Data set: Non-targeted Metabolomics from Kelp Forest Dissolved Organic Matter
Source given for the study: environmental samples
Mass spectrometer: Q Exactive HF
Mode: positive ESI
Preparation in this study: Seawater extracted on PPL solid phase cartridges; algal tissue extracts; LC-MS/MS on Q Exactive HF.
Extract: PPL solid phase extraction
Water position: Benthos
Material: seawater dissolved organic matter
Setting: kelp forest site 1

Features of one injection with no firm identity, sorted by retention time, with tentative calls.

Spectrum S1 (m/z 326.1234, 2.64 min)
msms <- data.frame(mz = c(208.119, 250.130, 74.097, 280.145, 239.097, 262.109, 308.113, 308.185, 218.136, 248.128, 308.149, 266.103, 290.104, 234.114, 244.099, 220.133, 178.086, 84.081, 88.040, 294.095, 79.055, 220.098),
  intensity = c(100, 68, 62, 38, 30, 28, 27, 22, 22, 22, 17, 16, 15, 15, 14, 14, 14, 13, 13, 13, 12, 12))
Ion C15H20NO7+, likely [M+H]+ of C15H19NO7; structure open.

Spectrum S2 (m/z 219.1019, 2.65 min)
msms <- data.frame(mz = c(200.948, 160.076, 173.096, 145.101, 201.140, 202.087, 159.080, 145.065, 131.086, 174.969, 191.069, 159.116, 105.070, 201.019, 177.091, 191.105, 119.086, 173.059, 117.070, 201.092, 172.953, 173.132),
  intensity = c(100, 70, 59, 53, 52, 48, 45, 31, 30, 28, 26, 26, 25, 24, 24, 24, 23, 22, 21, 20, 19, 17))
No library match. Formula: undetermined. Mass differences fit H2O to 201.092, C2H2O to 177.091, CH2O2 to 173.096, C2H2O3 to 145.101. Fragments with one fitting formula: 160.076 C10H10NO+, 145.101 C11H13+, 145.065 C10H9O+, 131.086 C10H11+, 119.086 C9H11+, 117.070 C9H9+, 105.070 C8H9+.

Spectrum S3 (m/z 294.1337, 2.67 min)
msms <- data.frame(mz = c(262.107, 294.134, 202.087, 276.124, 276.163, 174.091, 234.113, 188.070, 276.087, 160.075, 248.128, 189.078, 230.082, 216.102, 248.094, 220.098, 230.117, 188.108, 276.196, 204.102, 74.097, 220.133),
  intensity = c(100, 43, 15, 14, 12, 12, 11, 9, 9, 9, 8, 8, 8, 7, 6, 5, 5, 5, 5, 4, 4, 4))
Ion C15H20NO5+, likely [M+H]+ of C15H19NO5; structure open. (p = 0.88).
Annotated peaks: 74.097: C4H12N+ | 160.075: C10H10NO+ | 188.108: C12H14NO+ | 202.087: C12H12NO2+ | 204.102: C12H14NO2+ | 216.102: C13H14NO2+ | 220.098: C12H14NO3+ | 220.133: C13H18NO2+ | 230.082: C13H12NO3+ | 230.117: C14H16NO2+ | 234.113: C13H16NO3+ | 248.128: C14H18NO3+ | 262.107: C14H16NO4+ | 276.124: C15H18NO4+ | 294.134: precursor

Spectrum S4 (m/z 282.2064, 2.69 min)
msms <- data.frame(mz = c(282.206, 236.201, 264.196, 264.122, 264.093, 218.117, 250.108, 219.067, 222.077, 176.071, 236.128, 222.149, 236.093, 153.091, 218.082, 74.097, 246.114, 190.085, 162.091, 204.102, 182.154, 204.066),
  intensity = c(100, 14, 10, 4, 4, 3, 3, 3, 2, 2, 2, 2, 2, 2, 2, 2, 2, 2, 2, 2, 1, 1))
The ion is C16H28NO3+. This scan alone may not settle the call.

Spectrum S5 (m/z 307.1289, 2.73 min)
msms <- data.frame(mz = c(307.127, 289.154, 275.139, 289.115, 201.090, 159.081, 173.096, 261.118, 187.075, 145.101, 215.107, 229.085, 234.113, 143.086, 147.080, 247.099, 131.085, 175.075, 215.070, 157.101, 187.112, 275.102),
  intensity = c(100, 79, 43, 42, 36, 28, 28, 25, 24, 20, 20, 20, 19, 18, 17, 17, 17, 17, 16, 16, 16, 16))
The ion is C15H19N2O5+. This scan alone may not settle the call. (p = 0.97).
Annotated peaks: 131.085: C10H11+ | 143.086: C11H11+ | 145.101: C11H13+ | 147.080: C10H11O+ | 157.101: C12H13+ | 159.081: C11H11O+ | 173.096: C12H13O+ | 175.075: C11H11O2+ | 187.075: C12H11O2+ | 187.112: C13H15O+ | 215.070: C13H11O3+ | 215.107: C14H15O2+ | 234.113: C13H16NO3+ | 307.127: precursor

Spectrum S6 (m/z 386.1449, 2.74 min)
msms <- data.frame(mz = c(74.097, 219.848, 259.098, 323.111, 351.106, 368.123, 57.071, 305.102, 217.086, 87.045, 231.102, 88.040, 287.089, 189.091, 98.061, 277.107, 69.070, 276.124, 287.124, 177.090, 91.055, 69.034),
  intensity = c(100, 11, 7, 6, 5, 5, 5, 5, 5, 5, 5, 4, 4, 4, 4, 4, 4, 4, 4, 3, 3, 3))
Best ion formula, uncertain: C17H24NO9+. This scan alone may not settle the call. (p = 0.88).
Annotated peaks: 57.071: C4H9+ | 87.045: C4H7O2+ | 217.086: C13H13O3+ | 231.102: C14H15O3+ | 259.098: C15H15O4+

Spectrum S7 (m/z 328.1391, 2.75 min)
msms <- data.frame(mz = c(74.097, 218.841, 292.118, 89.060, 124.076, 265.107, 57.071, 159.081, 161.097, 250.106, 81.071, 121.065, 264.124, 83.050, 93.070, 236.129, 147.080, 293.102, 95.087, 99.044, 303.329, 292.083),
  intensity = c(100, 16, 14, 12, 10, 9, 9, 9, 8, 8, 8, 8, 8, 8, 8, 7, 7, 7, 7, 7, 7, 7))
Best ion formula, uncertain: C15H22NO7+. (p = 0.88).
Annotated peaks: 57.071: C4H9+ | 74.097: C4H12N+ | 81.071: C6H9+ | 83.050: C5H7O+ | 89.060: C4H9O2+ | 93.070: C7H9+ | 95.087: C7H11+ | 99.044: C5H7O2+ | 121.065: C8H9O+ | 124.076: C7H10NO+ | 147.080: C10H11O+ | 159.081: C11H11O+ | 161.097: C11H13O+ | 236.129: C13H18NO3+ | 264.124: C14H18NO4+ | 292.118: C15H18NO5+ | 293.102: C15H17O6+

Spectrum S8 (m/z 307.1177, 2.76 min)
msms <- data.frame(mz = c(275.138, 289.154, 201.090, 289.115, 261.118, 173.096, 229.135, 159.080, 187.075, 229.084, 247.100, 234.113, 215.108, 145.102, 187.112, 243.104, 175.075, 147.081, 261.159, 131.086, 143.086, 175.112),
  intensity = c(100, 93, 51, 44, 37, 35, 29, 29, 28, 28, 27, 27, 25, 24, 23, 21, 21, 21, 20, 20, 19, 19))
Best ion formula, uncertain: C16H19O6+. This scan alone may not settle the call.

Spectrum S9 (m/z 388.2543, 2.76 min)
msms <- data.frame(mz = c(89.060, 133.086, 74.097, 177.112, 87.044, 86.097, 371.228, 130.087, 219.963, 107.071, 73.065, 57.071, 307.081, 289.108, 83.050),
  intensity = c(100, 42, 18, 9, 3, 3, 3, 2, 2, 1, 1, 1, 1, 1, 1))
Likely Octaethylene glycol, OCCOCCOCCOCCOCCOCCOCCOCCO (C16H34O9, [M+NH4]+). (p = 0.90).
Annotated peaks: 89.060: C4H9O2+ | 133.086: C6H13O3+ | 177.112: C8H17O4+
Candidates for C16H34O9 [M+NH4]+, with the chance of each: Octaethylene glycol, OCCOCCOCCOCCOCCOCCOCCOCCO 0.90 | other 0.10

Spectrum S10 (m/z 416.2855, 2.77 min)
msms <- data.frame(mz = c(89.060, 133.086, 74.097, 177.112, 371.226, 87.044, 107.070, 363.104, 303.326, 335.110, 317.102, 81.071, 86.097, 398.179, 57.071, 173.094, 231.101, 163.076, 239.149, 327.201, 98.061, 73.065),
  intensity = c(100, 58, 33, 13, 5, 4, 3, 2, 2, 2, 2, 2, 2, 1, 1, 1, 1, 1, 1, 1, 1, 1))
Best ion formula, uncertain: C18H42NO9+. (p = 0.57).
Annotated peaks: 89.060: C4H9O2+ | 133.086: C6H13O3+ | 177.112: C8H17O4+

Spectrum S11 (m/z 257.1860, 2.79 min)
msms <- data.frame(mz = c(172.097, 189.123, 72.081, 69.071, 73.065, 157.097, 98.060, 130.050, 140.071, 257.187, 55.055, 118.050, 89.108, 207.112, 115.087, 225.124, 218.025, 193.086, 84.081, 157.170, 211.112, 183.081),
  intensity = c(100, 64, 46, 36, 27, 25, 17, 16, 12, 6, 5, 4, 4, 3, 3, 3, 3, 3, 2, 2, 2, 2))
Ion C13H25N2O3+, likely [M+H]+ of C13H24N2O3; structure open. (p = 0.85).
Annotated peaks: 55.055: C4H7+ | 69.071: C5H9+ | 72.081: C4H10N+ | 73.065: C4H9O+ | 98.060: C5H8NO+ | 118.050: C4H8NO3+ | 130.050: C5H8NO3+ | 140.071: C7H10NO2+ | 157.097: C7H13N2O2+ | 172.097: C8H14NO3+ | 189.123: C8H17N2O3+ | 257.187: precursor

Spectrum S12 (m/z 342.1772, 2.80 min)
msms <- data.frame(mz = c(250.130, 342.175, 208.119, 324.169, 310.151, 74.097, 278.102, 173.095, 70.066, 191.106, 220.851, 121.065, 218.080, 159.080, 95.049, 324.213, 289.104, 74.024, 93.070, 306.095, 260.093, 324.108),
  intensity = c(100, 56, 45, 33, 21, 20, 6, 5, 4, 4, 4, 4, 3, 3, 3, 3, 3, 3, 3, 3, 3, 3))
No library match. Formula: undetermined. Mass differences fit H2O to 324.169, CH4O to 310.151. Fragments with one fitting formula: 74.097 C4H12N+.

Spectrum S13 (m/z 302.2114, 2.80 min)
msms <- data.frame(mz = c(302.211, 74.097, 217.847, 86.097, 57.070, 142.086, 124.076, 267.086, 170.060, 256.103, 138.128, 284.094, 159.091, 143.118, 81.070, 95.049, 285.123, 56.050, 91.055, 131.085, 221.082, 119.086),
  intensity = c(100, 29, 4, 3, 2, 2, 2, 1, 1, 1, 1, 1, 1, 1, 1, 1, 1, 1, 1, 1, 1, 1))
Ion C19H28NO2+, likely [M+H]+ of C19H27NO2; structure open. (p = 0.75).
Annotated peaks: 57.070: C4H9+ | 74.097: C4H12N+ | 86.097: C5H12N+ | 124.076: C7H10NO+ | 138.128: C9H16N+ | 142.086: C7H12NO2+ | 302.211: precursor

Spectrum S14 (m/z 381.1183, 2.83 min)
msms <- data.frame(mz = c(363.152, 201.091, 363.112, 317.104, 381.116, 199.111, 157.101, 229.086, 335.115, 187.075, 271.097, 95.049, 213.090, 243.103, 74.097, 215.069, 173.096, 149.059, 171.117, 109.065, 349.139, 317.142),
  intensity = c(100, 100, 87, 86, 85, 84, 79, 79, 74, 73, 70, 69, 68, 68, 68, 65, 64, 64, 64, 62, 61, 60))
Best ion formula, uncertain: C18H21O9+. (p = 0.60).
Annotated peaks: 95.049: C6H7O+ | 109.065: C7H9O+ | 149.059: C9H9O2+ | 157.101: C12H13+ | 171.117: C13H15+ | 173.096: C12H13O+ | 187.075: C12H11O2+ | 201.091: C13H13O2+ | 229.086: C14H13O3+ | 243.103: C15H15O3+ | 271.097: C16H15O4+ | 381.116: precursor
Candidates for C18H20O9 [M+H]+, with the chance of each: CC12C(=O)OC3C1C(C)(C1=CC(=O)OC(C(O)CO)C14OC34)C1OC1C2O 0.14 | other 0.86

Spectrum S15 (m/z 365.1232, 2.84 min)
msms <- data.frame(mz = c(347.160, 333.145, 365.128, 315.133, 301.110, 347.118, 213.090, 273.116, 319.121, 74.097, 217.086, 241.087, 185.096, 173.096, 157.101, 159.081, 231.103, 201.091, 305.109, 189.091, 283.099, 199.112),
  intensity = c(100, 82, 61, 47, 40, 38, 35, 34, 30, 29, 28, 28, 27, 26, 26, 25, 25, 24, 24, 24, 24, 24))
Ion C18H21O8+, likely [M+H]+ of C18H20O8; structure open.

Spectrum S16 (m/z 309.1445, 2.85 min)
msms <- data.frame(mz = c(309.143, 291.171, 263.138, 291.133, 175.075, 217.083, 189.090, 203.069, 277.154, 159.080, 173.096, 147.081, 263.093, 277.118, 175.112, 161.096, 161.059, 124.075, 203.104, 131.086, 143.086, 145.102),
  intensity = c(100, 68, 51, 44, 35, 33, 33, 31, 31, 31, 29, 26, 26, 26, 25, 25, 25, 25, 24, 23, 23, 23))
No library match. Formula: undetermined. Mass differences fit CH4O to 277.118. Fragments with one fitting formula: 173.096 C12H13O+, 161.096 C11H13O+, 145.102 C11H13+, 143.086 C11H11+, 131.086 C10H11+.

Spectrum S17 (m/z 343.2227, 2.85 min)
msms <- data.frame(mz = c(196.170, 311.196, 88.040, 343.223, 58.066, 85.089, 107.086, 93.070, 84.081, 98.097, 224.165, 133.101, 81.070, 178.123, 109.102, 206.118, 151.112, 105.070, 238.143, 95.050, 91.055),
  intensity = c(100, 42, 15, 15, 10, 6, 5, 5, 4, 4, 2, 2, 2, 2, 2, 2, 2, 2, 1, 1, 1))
Best ion formula, uncertain: C17H31N2O5+. Another ion of the same compound would help confirm this. (p = 0.69).
Annotated peaks: 58.066: C3H8N+ | 88.040: C3H6NO2+ | 93.070: C7H9+ | 107.086: C8H11+ | 196.170: C12H22NO+ | 343.223: precursor

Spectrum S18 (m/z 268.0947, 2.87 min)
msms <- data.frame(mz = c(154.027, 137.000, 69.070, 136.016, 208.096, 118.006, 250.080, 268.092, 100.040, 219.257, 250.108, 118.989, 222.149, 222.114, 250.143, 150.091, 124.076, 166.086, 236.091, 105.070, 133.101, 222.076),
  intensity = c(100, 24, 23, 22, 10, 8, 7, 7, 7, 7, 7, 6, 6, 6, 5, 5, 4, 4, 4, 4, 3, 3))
Reads as calcium adduct ion (CaC7H20N2O6+). (p = 0.55)

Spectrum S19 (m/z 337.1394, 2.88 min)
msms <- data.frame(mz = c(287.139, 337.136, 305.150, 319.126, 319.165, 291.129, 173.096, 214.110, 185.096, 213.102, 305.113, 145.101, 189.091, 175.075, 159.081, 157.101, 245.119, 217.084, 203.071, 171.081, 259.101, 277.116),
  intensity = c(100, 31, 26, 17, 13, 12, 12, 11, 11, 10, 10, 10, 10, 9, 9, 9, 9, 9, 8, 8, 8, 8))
Best ion formula, uncertain: C16H21N2O6+. This scan alone may not settle the call.

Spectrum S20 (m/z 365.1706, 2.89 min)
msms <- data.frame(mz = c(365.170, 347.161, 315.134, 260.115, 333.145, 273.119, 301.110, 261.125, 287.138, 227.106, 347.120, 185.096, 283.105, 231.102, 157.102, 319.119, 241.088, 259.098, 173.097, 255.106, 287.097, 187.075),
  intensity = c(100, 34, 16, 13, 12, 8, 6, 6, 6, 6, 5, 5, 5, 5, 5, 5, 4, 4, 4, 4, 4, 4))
Best ion formula, uncertain: C18H25N2O6+. (p = 0.72).
Annotated peaks: 157.102: C12H13+ | 173.097: C12H13O+ | 185.096: C13H13O+ | 187.075: C12H11O2+ | 231.102: C14H15O3+ | 259.098: C15H15O4+ | 261.125: C14H17N2O3+ | 287.138: C13H21NO6+• | 315.134: C17H19N2O4+ | 319.119: C17H19O6+ | 333.145: C17H21N2O5+ | 347.161: C18H23N2O5+ | 365.170: precursor

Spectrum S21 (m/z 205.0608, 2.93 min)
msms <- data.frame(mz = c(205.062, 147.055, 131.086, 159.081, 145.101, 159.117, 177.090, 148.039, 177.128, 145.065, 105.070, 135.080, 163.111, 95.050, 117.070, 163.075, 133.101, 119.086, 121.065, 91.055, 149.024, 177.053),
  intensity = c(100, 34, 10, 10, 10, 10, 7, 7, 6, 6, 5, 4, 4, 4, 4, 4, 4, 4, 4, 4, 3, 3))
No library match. Formula: undetermined. Fragments with one fitting formula: 147.055 C8H7N2O+, 121.065 C8H9O+, 105.070 C8H9+, 95.050 C6H7O+, 91.055 C7H7+.

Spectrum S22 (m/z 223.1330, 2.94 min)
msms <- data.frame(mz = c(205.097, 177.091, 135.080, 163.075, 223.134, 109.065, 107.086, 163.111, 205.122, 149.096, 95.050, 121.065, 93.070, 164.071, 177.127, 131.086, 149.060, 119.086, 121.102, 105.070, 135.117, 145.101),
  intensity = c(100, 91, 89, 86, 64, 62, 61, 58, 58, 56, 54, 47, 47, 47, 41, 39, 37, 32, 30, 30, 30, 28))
The ion is C13H19O3+. (p = 0.99).
Annotated peaks: 93.070: C7H9+ | 95.050: C6H7O+ | 105.070: C8H9+ | 107.086: C8H11+ | 109.065: C7H9O+ | 119.086: C9H11+ | 121.065: C8H9O+ | 121.102: C9H13+ | 131.086: C10H11+ | 135.080: C9H11O+ | 135.117: C10H15+ | 145.101: C11H13+ | 149.060: C9H9O2+ | 149.096: C10H13O+ | 163.111: C11H15O+ | 177.091: C11H13O2+ | 177.127: C12H17O+ | 205.122: C13H17O2+ | 223.134: precursor
